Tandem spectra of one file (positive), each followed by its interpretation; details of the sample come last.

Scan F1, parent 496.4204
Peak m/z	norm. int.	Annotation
55.055	0.050	C4H7+
57.071	0.113	C4H9+
67.055	0.052	C5H7+
69.071	0.142	C5H9+
71.086	0.079	C5H11+
81.071	0.081	C6H9+
83.086	0.080	C6H11+
87.045	0.048	C4H7O2+
89.060	1.000
95.086	0.154	C7H11+
97.065	0.122	C6H9O+
97.102	0.089	C7H13+
99.044	0.066	C5H7O2+
99.081	0.047	C6H11O+
101.060	0.047	C5H9O2+
107.071	0.054	C4H11O3+
107.086	0.078	C8H11+
109.065	0.042	C7H9O+
109.102	0.167	C8H13+
111.081	0.055	C7H11O+
111.117	0.052	C8H15+
113.060	0.070	C6H9O2+
121.101	0.077
123.081	0.157
123.117	0.117	C9H15+
125.096	0.059	C8H13O+
133.086	0.585
137.096	0.058	C9H13O+
139.075	0.044
149.132	0.043	C11H17+
151.148	0.047
159.117	0.044	C12H15+
177.112	0.187
239.148	0.054
283.175	0.517
284.178	0.055
Best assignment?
Best ion formula, uncertain: C26H58NO7+. Retention 13.9 min.
Ranked candidates for C26H54O7 [M+NH4]+: 3,6,9,12,15,18-Hexaoxadotriacontan-1-ol, CCCCCCCCCCCCCCOCCOCCOCCOCCOCCOCCO 41%; not listed 59%

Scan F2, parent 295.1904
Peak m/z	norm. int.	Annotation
57.071	0.383	C4H9+
67.055	0.253	C5H7+
69.071	0.559	C5H9+
71.086	0.161	C5H11+
74.061	0.283
81.071	0.385	C6H9+
83.086	0.427	C6H11+
85.065	0.180	C5H9O+
93.070	0.239	C7H9+
95.086	0.747	C7H11+
97.065	0.378	C6H9O+
97.102	0.171	C7H13+
99.045	0.461	C5H7O2+
107.086	0.374	C8H11+
109.065	0.272	C7H9O+
109.101	1.000	C8H13+
111.081	0.255	C7H11O+
113.060	0.242	C6H9O2+
119.086	0.285	C9H11+
121.101	0.484
123.042	0.210
123.081	0.901
123.117	0.393	C9H15+
125.096	0.216	C8H13O+
127.112	0.245	C8H15O+
133.101	0.222
135.117	0.334	C10H15+
137.096	0.490	C9H13O+
149.132	0.511
159.117	0.259
161.132	0.179
179.106	0.200
195.100	0.186
237.110	0.364
277.216	0.197
279.231	0.183
Identity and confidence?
Ion C17H27O4+, likely [M+H]+ of C17H26O4; structure open. Retention 13.9 min.

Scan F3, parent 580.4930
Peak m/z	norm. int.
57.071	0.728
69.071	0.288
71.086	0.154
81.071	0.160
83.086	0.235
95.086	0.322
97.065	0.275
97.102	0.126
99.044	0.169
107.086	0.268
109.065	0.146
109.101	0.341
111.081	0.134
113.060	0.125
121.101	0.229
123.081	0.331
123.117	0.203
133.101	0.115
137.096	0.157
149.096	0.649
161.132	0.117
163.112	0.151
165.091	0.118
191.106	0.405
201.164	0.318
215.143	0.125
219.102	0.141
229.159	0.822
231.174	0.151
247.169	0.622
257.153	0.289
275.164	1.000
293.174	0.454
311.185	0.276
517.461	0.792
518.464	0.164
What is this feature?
Best ion formula, uncertain: C35H66NO5+. This scan alone may not settle the call. Retention 13.9 min.

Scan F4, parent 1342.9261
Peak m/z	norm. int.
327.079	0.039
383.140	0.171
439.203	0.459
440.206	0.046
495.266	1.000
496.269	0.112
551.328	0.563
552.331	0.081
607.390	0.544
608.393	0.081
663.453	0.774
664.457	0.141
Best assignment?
Ion formula C84H130NO8P2+; adduct and structure open. Another ion of the same compound would help confirm this. Much of the strong signal is not assigned to this ion. Retention 13.9 min.

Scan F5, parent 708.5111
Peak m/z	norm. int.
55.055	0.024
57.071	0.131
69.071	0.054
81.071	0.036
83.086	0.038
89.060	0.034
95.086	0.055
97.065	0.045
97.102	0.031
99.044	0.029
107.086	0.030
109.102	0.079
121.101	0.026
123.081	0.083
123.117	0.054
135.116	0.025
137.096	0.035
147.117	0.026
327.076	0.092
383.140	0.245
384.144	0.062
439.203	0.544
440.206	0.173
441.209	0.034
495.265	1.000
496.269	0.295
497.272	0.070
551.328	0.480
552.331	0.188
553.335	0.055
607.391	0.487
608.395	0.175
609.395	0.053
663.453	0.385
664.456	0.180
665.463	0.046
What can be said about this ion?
Losses from the precursor: C2H7N to 663.453. Low-mass fragments fit 123.117 C9H15+, 109.102 C8H13+, 95.086 C7H11+, 69.071 C5H9+, 57.071 C4H9+. No confident formula. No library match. Retention 14.0 min.

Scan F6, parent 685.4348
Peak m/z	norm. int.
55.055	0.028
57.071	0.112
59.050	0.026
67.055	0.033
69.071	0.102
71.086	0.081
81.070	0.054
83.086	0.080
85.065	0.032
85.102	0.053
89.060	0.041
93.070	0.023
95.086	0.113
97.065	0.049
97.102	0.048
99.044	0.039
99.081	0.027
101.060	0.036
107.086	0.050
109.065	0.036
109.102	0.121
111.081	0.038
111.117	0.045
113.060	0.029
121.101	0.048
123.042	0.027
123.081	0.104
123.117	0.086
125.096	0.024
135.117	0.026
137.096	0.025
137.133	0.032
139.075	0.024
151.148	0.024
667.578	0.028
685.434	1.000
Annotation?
Low-mass fragments fit 151.148 C11H19+, 137.133 C10H17+, 135.117 C10H15+, 123.117 C9H15+, 111.117 C8H15+, 109.102 C8H13+, 107.086 C8H11+, 97.102 C7H13+, 95.086 C7H11+, 93.070 C7H9+, 89.060 C4H9O2+, 85.102 C6H13+, 83.086 C6H11+, 81.070 C6H9+, 71.086 C5H11+, 69.071 C5H9+, 67.055 C5H7+, 59.050 C3H7O+, 57.071 C4H9+, 55.055 C4H7+. Tentative formulas, best first: C40H61O9+, score 0.43. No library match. Retention 14.0 min.

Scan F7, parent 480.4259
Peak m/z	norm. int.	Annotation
55.055	0.135	C4H7+
57.071	1.000	C4H9+
59.050	0.573	C3H7O+
67.055	0.088	C5H7+
69.071	0.380	C5H9+
71.086	0.878	C5H11+
81.071	0.167	C6H9+
83.086	0.254	C6H11+
85.065	0.090	C5H9O+
85.102	0.574	C6H13+
87.081	0.112	C5H11O+
89.060	0.105
95.086	0.299	C7H11+
97.065	0.244	C6H9O+
97.102	0.210	C7H13+
99.045	0.125	C5H7O2+
99.117	0.094	C7H15+
101.060	0.143	C5H9O2+
103.076	0.219	C5H11O2+
107.086	0.135	C8H11+
109.065	0.099	C7H9O+
109.101	0.418	C8H13+
111.081	0.149	C7H11O+
111.117	0.155	C8H15+
113.060	0.124	C6H9O2+
115.076	0.086	C6H11O2+
121.101	0.172
123.080	0.307
123.117	0.206	C9H15+
125.096	0.085	C8H13O+
137.096	0.134
137.132	0.111	C10H17+
139.075	0.094	C8H11O2+
149.132	0.088	C11H17+
151.148	0.101
271.263	0.097
What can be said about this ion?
Best ion formula, uncertain: C26H58NO6+. Retention 14.0 min.

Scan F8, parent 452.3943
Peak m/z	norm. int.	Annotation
55.055	0.050	C4H7+
57.071	0.097	C4H9+
67.055	0.059	C5H7+
69.071	0.144	C5H9+
71.086	0.083	C5H11+
81.071	0.086	C6H9+
83.086	0.101	C6H11+
85.102	0.050	C6H13+
89.060	1.000
95.086	0.188	C7H11+
97.065	0.122	C6H9O+
97.102	0.088	C7H13+
99.044	0.079	C5H7O2+
99.081	0.044	C6H11O+
101.060	0.076	C5H9O2+
107.086	0.069	C8H11+
109.065	0.051	C7H9O+
109.101	0.201	C8H13+
111.081	0.048	C7H11O+
111.117	0.051	C8H15+
113.060	0.072	C6H9O2+
119.086	0.048	C9H11+
121.101	0.089
123.081	0.154
123.117	0.144	C9H15+
125.096	0.047	C8H13O+
133.086	0.636
135.117	0.054	C10H15+
137.096	0.075	C9H13O+
137.132	0.054
151.097	0.069	C6H15O4+
151.148	0.059
177.112	0.097
195.123	0.055
239.149	0.694
240.151	0.042
Best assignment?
Best ion formula, uncertain: C24H54NO6+. This scan alone may not settle the call. Retention 14.0 min.
Ranked candidates for C24H50O6 [M+NH4]+: CCCCCCCCCCCCCCOCCOCCOCCOCCOCCO 24%; not listed 76%

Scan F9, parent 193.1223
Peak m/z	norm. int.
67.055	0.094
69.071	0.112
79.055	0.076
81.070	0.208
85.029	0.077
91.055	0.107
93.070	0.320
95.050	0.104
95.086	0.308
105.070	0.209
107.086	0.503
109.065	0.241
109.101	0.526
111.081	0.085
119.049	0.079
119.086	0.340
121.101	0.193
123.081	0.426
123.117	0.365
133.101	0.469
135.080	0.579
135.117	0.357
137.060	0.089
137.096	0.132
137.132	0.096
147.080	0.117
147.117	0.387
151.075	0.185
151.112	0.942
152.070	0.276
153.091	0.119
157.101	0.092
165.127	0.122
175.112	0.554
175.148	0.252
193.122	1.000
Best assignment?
Losses from the precursor: H2O to 175.112, C2H2O to 151.112, C3H6 to 151.075, CH2O2 to 147.117. Low-mass fragments fit 123.117 C9H15+, 119.086 C9H11+, 109.101 C8H13+, 107.086 C8H11+, 105.070 C8H9+, 95.086 C7H11+, 93.070 C7H9+, 91.055 C7H7+, 85.029 C4H5O2+, 81.070 C6H9+, 79.055 C6H7+, 69.071 C5H9+, 67.055 C5H7+. No confident formula. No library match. Retention 14.0 min.

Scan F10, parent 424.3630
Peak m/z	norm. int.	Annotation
55.055	0.067	C4H7+
57.071	0.125	C4H9+
67.055	0.055	C5H7+
69.071	0.185	C5H9+
71.086	0.075	C5H11+
81.071	0.110	C6H9+
83.086	0.117	C6H11+
85.102	0.065	C6H13+
89.060	1.000
93.070	0.052	C7H9+
95.086	0.197	C7H11+
97.065	0.111	C6H9O+
97.102	0.082	C7H13+
99.044	0.074	C5H7O2+
101.060	0.056	C5H9O2+
107.086	0.109	C8H11+
109.065	0.063	C7H9O+
109.102	0.261	C8H13+
111.081	0.088	C7H11O+
111.117	0.084	C8H15+
113.060	0.098	C6H9O2+
121.101	0.131
123.081	0.184
123.117	0.145	C9H15+
133.086	0.563
135.117	0.063	C10H15+
137.096	0.102	C9H13O+
137.132	0.059
149.133	0.058	C11H17+
151.097	0.069	C6H15O4+
151.148	0.069
177.112	0.097
195.123	0.068
239.149	0.636
240.152	0.052
327.078	0.062
Which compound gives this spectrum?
Likely Laureth-5, CCCCCCCCCCCCOCCOCCOCCOCCOCCO or a close isomer (C22H46O6, [M+NH4]+). Likely class: Organooxygen compounds. Retention 14.0 min.
Ranked candidates for C22H46O6 [M+NH4]+: Laureth-5, CCCCCCCCCCCCOCCOCCOCCOCCOCCO 18%; CCCCCCCCCCC(C)OCCOCCOCCOCCOCCO 8%; CCCCCCCCCC(CC)OCCOCCOCCOCCOCCO 5%; not listed 69%

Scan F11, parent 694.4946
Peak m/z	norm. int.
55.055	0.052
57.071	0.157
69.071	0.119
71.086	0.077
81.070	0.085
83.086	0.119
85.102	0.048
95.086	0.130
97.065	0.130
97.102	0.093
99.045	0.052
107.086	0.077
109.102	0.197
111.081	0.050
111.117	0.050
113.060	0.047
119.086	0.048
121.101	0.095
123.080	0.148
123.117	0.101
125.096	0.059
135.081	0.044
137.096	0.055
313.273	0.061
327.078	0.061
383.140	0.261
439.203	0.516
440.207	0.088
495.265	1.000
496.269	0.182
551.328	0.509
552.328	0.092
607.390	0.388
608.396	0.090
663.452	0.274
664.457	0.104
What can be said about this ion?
Losses from the precursor: CH5N to 663.452. Tentative formulas, best first: C36H72NO9S+, score 0.51. Assuming C36H72NO9S+: main product ions: 663.452 C35H67O9S+, 607.390 C31H59O9S+, 551.328 C27H51O9S+, 495.265 C23H43O9S+, 439.203 C19H35O9S+, 383.140 C15H27O9S+, 327.078 C11H19O9S+, 137.096 C9H13O+, 125.096 C8H13O+, 123.117 C9H15+, 119.086 C9H11+, 113.060 C6H9O2+, 111.117 C8H15+, 111.081 C7H11O+, 109.102 C8H13+, 107.086 C8H11+, 99.045 C5H7O2+, 97.102 C7H13+, 97.065 C6H9O+, 95.086 C7H11+, 85.102 C6H13+, 83.086 C6H11+, 81.070 C6H9+, 71.086 C5H11+, 69.071 C5H9+, 57.071 C4H9+, 55.055 C4H7+. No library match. Retention 14.0 min.

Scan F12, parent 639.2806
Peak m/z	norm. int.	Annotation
57.071	0.031
69.071	0.061	C5H9+
81.071	0.041	C6H9+
83.086	0.043	C6H11+
95.086	0.072	C7H11+
97.065	0.040	C6H9O+
97.102	0.031
107.086	0.030
109.101	0.071	C8H13+
121.101	0.035
123.080	0.053
123.117	0.051	C9H15+
451.251	0.072
463.214	0.034
465.227	0.226
466.232	0.047
479.243	0.066
480.251	0.110
492.206	0.031
493.263	0.039
503.244	0.213
504.247	0.060
519.237	0.030
521.255	0.122
537.249	0.143
538.252	0.035
551.269	0.051	C32H39O8+ (CH5NaO3 lost)
552.272	0.092
565.244	0.853
566.248	0.196
579.261	0.081	C31H40NaO9+ (C2H4O2 lost)
580.265	0.181	C31H41NaO9+•
581.273	0.033
607.255	0.078	C32H40NaO10+ (CH4O lost)
608.261	0.036
639.280	1.000	C33H44NaO11+ (precursor)
Which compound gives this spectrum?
Best ion formula, uncertain: C33H44NaO11+. This scan alone may not settle the call. Retention 14.1 min.

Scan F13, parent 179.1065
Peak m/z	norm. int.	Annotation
58.066	0.022
67.055	0.030
69.034	0.026
69.071	0.024
81.071	0.048	C6H9+ (C5H6O2 lost)
85.029	0.024
91.055	0.037
93.070	0.082	C7H9+ (C4H6O2 lost)
95.049	0.026
95.086	0.153	C7H11+ (C4H4O2 lost)
99.044	0.023
105.070	0.070	C8H9+ (C3H6O2 lost)
107.086	0.048	C8H11+ (C3H4O2 lost)
109.065	0.059	C7H9O+ (C4H6O lost)
109.101	0.139	C8H13+ (C3H2O2 lost)
113.964	0.035
119.049	0.023
119.086	0.125	C9H11+ (C2H4O2 lost)
121.065	0.114	C8H9O+ (C3H6O lost)
121.101	0.260
123.081	0.083
123.117	0.055	C9H15+ (C2O2 lost)
131.974	0.033
133.101	0.149
135.080	0.036
136.088	0.090
137.060	0.038
137.096	1.000	C9H13O+ (C2H2O lost)
137.132	0.030
138.091	0.090
138.100	0.059
151.112	0.054	C10H15O+ (CO lost)
161.096	0.196
161.132	0.060
162.127	0.260
179.106	0.803	C11H15O2+ (precursor)
Best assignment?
Ion C11H15O2+, likely [M+H]+ of C11H14O2; structure open. Retention 14.1 min.
Ranked candidates for C11H14O2 [M+H]+: 3-acetyl-2,4,4-trimethylcyclohexa-2,5-dien-1-one, CC(=O)C1=C(C)C(=O)C=CC1(C)C 16%; 2,6-dimethyl-6-(2-oxopropyl)cyclohexa-2,4-dien-1-one, CC(=O)CC1(C)C=CC=C(C)C1=O 10%; 5-acetyl-4,6,6-trimethylcyclohexa-2,4-dien-1-one, CC(=O)C1=C(C)C=CC(=O)C1(C)C 7%; not listed 67%

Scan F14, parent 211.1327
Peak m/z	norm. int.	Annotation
55.055	0.142	C4H7+
69.071	0.229	C5H9+
81.070	0.292	C6H9+
83.050	0.184	C5H7O+
83.086	0.205	C6H11+
85.029	0.159	C4H5O2+
91.055	0.263	C7H7+
93.070	0.187	C7H9+
94.066	0.214
95.086	0.256	C7H11+
97.065	0.208	C6H9O+
98.985	0.265
107.086	0.441	C8H11+
109.065	0.404	C7H9O+
109.101	0.403	C8H13+
111.081	0.470	C7H11O+
113.060	0.166	C6H9O2+ (C6H10O lost)
115.076	0.179	C6H11O2+ (C6H8O lost)
119.061	0.303
119.086	0.212	C9H11+ (C3H8O3 lost)
121.101	0.156
123.080	0.508
123.117	0.284	C9H15+ (C3H4O3 lost)
125.096	0.193	C8H13O+ (C4H6O2 lost)
133.101	0.229
135.080	0.202
137.096	0.225	C9H13O+ (C3H6O2 lost)
147.117	0.275
151.076	0.139	C9H11O2+ (C3H8O lost)
151.112	1.000
153.055	0.162	C8H9O3+ (C4H10 lost)
153.091	0.314
165.127	0.176
175.112	0.219
193.122	0.374
211.130	0.206
What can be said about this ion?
Ion C12H19O3+, likely [M+H]+ of C12H18O3; structure open. Retention 14.1 min.

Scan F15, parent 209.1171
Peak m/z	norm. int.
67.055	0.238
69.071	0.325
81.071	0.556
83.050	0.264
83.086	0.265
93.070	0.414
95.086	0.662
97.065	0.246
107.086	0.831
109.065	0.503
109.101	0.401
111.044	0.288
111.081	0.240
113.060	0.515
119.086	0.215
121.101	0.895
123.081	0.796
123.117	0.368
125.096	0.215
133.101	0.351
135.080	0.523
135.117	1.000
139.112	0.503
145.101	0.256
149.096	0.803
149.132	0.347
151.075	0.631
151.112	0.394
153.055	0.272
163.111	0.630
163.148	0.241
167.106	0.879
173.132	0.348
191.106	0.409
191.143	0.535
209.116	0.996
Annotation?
Losses from the precursor: C2H2O to 167.106, CH2O2 to 163.111, C2H4O2 to 149.096, C2H2O3 to 135.117. Low-mass fragments fit 135.117 C10H15+, 123.117 C9H15+, 119.086 C9H11+, 109.101 C8H13+, 107.086 C8H11+, 95.086 C7H11+, 93.070 C7H9+, 83.086 C6H11+, 81.071 C6H9+, 69.071 C5H9+, 67.055 C5H7+. No confident formula. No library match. Retention 14.1 min.

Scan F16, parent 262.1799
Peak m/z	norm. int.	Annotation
57.071	0.080	C4H9+
58.066	0.259	C3H8N+
67.055	0.013	C5H7+
69.071	0.016	C5H9+
81.071	0.020	C6H9+
93.070	0.014	C7H9+
95.086	0.029	C7H11+
107.086	0.019	C8H11+
109.065	0.015	C7H9O+
109.102	0.029	C8H13+
111.044	0.012	C6H7O2+
119.086	0.020	C9H11+
121.101	0.028
123.081	0.048
123.117	0.020	C9H15+
133.101	0.022
135.080	0.013
135.117	0.016	C10H15+
137.096	0.022	C9H13O+
147.080	0.012
147.117	0.017	C11H15+
149.060	0.014	C9H9O2+
159.116	0.014
161.096	0.028
165.091	0.015
175.112	0.015	C12H15O+ (C4H9NO lost)
179.106	0.014
189.091	0.050
203.106	0.017
203.143	0.017
205.122	0.023
206.117	0.014
217.159	0.013	C15H21O+ (CH3NO lost)
220.170	0.014
245.154	0.044	C16H21O2+ (NH3 lost)
262.180	1.000	C16H24NO2+ (precursor)
What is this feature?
Ion C16H24NO2+, likely [M+H]+ of C16H23NO2; structure open. This scan alone may not settle the call. Retention 14.1 min.

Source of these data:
Source given for the study: environmental samples
Study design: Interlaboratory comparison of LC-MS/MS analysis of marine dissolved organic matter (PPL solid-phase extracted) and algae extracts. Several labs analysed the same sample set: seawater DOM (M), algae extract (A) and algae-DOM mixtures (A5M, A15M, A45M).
Sample metadata: material: algae extract 45% in marine DOM; extract: PPL solid-phase extraction; method: laboratory 12
Study: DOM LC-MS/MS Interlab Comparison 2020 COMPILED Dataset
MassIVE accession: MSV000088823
